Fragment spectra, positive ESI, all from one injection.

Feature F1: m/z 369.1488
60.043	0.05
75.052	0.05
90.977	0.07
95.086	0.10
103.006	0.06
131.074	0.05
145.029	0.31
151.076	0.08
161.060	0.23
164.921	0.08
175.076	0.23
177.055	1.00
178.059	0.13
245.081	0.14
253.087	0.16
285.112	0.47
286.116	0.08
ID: By mass alone: 151.076 C9H11O2+, 95.086 C7H11+. It comes off at 5.2 min.

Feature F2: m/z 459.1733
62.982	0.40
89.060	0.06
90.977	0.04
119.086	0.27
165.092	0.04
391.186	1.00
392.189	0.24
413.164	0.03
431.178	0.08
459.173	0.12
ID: By mass alone: 119.086 C9H11+, 89.060 C4H9O2+. It comes off at 5.8 min.

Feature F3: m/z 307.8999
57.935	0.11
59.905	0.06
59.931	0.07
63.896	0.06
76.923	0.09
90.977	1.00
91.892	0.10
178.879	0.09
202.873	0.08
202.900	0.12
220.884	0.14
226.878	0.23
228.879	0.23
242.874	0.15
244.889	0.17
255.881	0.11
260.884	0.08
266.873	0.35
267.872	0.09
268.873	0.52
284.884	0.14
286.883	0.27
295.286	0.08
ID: Likely inorganic or metal-containing ion. Estimated probability 0.80. It comes off at 8.4 min.

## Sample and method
Source: Homo sapiens
Acquired on: Q Exactive
Study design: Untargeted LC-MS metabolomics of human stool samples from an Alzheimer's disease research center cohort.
Sample metadata: material: stool
Data set: U19 Stanford ADRC Samples
Repository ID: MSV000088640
